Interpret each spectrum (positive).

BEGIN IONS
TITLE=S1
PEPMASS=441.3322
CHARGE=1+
441.3314 100 precursor
380.2782 2
302.1953 1
258.1699 3
184.1694 2
140.1432 10 C9H18N+
128.1069 4 C7H14NO+
123.1167 10 C9H15+
112.8954 2
102.0913 90 C5H12NO+
84.0808 5 C5H10N+
81.0699 4 C6H9+
END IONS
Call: Ion C24H45N2O5+, likely [M+H]+ of C24H44N2O5; structure open. Class: Piperidines. Estimated probability 0.90. Retention time: 1.2 min.
Chance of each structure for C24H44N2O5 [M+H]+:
CC1(C)CC(OC(=O)CCC(=O)OC2CC(C)(C)N(CCO)C(C)(C)C2)CC(C)(C)N1 (in silico), p=0.16
not listed, p=0.84

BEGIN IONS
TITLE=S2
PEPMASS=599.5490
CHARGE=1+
599.5476 100 precursor
487.4224 5 C27H51N8+
486.4272 4 C28H52N7+
460.4116 10 C26H50N7+
374.3020 2 C20H36N7+
348.2864 6 C18H34N7+
235.1665 1
209.1505 1
140.1433 20 C9H18N+
84.0809 1
END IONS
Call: Ion C35H67N8+, likely [M+H]+ of C35H66N8; structure open. Class: Organonitrogen compounds. Estimated probability 0.88. Retention time: 2.2 min.
Chance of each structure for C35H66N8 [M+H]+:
CC(C)(C)CC(C)(C)Nc1nc2nc(n1)N(C1CC(C)(C)NC(C)(C)C1)CCCCCCN2C1CC(C)(C)NC(C)(C)C1, p=0.25
Cc1nc(NC2CCCCC2)nc(N(CCCCCCN(C)C2CC(C)(C)NC(C)(C)C2)C2CC(C)(C)NC(C)(C)C2)n1, p=0.06
not listed, p=0.69

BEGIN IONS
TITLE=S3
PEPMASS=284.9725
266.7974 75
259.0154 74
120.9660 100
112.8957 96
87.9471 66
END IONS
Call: Reads as inorganic or metal-containing ion. Estimated probability 0.65. Retention time: 2.1 min.

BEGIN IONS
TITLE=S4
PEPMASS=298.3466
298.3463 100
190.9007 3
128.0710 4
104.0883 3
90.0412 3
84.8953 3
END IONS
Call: Best ion formula, uncertain: C20H44N+. This scan alone may not settle the call. Retention time: 2.1 min.

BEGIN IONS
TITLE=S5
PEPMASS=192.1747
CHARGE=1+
192.1745 31 precursor
100.1121 31 C6H14N+ (C7H8 lost)
91.0543 100 C7H7+ benzyl/tropylium
86.0962 11 C5H12N+
77.9602 2
END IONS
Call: [M]+ of C13H22N, probably Benzyl-triethylammonium, CC[N+](CC)(CC)Cc1ccccc1. Class: Benzene and substituted derivatives. Estimated probability 0.74. Retention time: 1.7 min.
Chance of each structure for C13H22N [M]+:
Benzyl-triethylammonium, CC[N+](CC)(CC)Cc1ccccc1, p=0.74
not listed, p=0.26

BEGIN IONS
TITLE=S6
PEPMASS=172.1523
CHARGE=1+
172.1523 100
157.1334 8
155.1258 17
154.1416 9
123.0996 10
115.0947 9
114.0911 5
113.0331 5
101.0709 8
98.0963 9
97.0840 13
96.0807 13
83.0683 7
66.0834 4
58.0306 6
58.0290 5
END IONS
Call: Best ion formula, uncertain: C9H19N2O+. What was isolated is the M+1 isotope of that ion. Retention time: 1.5 min.

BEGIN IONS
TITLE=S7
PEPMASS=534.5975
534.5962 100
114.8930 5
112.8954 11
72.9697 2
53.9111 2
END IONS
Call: Reads as inorganic or metal-containing ion. Estimated probability 0.65. Retention time: 2.6 min.

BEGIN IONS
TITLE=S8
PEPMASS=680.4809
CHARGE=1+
663.4527 75 C42H64O4P+ (NH3 lost)
607.3900 69 C38H56O4P+ (C4H11N lost)
551.3278 52 C34H48O4P+
495.2651 100 C30H40O4P+
439.2029 54 C26H32O4P+
383.1400 30 C22H24O4P+
365.8653 5
365.8238 6
327.0772 39 C18H16O4P+
322.0626 6
288.0654 5
250.1449 6
139.0470 5
112.8957 10
84.8831 5
64.9161 6
64.8825 5
63.9136 5
END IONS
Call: [M+NH4]+ of C42H63O4P, probably Tris(2,4-di-tert-butylphenyl)phosphate, CC(C)(C)c1ccc(OP(=O)(Oc2ccc(C(C)(C)C)cc2C(C)(C)C)Oc2ccc(C(C)(C)C)cc2C(C)(C)C)c(C(C)(C)C)c1. Class: Organic phosphoric acids and derivatives. Estimated probability 0.82. Retention time: 1.3 min.
Chance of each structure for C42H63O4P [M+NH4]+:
Tris(2,4-di-tert-butylphenyl)phosphate, CC(C)(C)c1ccc(OP(=O)(Oc2ccc(C(C)(C)C)cc2C(C)(C)C)Oc2ccc(C(C)(C)C)cc2C(C)(C)C)c(C(C)(C)C)c1, p=0.82
not listed, p=0.18

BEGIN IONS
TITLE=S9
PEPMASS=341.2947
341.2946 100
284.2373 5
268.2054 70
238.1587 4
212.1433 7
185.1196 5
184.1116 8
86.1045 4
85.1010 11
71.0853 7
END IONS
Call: Fragments with one fitting formula: 85.1010 C6H13+, 71.0853 C5H11+. Candidate ion formulas, none certain: C23H37N2+ (score 0.44, explains 86%). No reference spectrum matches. Retention time: 1.5 min.

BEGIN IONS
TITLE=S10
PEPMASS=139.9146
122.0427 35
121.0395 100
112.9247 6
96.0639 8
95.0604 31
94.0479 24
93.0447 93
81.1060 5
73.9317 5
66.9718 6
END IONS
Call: No confident formula. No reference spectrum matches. Retention time: 1.4 min.

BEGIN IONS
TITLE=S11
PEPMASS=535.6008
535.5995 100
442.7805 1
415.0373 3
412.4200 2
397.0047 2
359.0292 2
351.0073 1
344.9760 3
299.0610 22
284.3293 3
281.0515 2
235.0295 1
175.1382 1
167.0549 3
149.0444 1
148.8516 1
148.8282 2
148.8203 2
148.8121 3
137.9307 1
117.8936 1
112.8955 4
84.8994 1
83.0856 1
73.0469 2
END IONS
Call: Reads as siloxane background ion. This scan alone may not settle the call. Estimated probability 0.92. Retention time: 1.8 min.

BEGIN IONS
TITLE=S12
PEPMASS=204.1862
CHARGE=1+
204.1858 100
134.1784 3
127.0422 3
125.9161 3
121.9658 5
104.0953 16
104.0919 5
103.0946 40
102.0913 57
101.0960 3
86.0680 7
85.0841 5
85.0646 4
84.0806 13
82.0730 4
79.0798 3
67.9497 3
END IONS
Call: No confident formula. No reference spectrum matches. Retention time: 1.4 min.

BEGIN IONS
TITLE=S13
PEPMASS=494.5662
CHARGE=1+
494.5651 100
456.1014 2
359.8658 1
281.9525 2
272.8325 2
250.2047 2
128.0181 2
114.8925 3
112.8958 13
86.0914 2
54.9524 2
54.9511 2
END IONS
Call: Reads as inorganic or metal-containing ion. Estimated probability 0.65. Retention time: 1.9 min.

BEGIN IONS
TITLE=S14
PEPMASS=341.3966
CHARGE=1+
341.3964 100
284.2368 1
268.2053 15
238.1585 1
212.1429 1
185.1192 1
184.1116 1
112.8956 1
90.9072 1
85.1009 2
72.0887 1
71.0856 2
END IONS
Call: Fragments with one fitting formula: 85.1009 C6H13+, 71.0856 C5H11+. No confident formula. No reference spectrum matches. Retention time: 1.5 min.

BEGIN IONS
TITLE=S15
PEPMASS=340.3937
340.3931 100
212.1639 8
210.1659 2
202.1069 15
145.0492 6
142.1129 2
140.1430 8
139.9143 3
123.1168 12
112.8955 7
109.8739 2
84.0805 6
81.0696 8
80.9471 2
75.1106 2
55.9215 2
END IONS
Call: Fragments with one fitting formula: 140.1430 C9H18N+, 123.1168 C9H15+, 84.0805 C5H10N+, 81.0696 C6H9+. Possible markers: 84.0805 (lysine or pipecolate immonium). No confident formula. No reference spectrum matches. Retention time: 1.8 min.

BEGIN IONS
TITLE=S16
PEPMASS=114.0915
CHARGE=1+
114.0913 100 precursor
96.0809 10 C6H10N+ (H2O lost)
89.9843 2
79.0543 14 C6H7+ (H2O + NH3 lost)
69.0698 7 C5H9+ (CH3NO lost)
END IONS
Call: [M+H]+ of C6H11NO, probably Caprolactam, OC1=NCCCCC1. Estimated probability 0.70. Retention time: 2.3 min.
Chance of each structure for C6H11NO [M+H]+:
Caprolactam, OC1=NCCCCC1, p=0.70
not listed, p=0.30

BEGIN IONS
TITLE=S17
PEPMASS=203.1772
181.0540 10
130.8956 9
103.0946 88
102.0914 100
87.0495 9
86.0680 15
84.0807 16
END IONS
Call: The ion at 102.0914 would be the monomer if this is a proton-bound dimer. Fragments with one fitting formula: 102.0914 C5H12NO+, 84.0807 C5H10N+. Possible markers: 84.0807 (lysine or pipecolate immonium). No confident formula. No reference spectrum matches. Retention time: 1.5 min.

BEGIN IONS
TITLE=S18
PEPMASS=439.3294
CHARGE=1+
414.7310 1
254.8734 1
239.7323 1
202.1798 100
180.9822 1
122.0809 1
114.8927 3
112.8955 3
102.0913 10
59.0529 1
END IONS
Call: Fragments with one fitting formula: 102.0913 C5H12NO+. Candidate ion formulas, none certain: C23H43N4O4+ (score 0.37, explains 62%). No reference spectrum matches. Retention time: 1.4 min.

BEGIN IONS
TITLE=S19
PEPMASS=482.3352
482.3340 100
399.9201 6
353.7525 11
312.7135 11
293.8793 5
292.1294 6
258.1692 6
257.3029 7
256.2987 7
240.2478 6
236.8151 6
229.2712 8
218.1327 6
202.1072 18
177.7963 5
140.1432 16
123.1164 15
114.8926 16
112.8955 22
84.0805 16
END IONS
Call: Fragments with one fitting formula: 140.1432 C9H18N+, 123.1164 C9H15+, 84.0805 C5H10N+. Possible markers: 84.0805 (lysine or pipecolate immonium). No confident formula. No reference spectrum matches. Retention time: 1.5 min.

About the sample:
Acquired on: Thermo Fusion
Sample metadata: run type: standard; method: positive ion mode; material: metabolite standards
Study: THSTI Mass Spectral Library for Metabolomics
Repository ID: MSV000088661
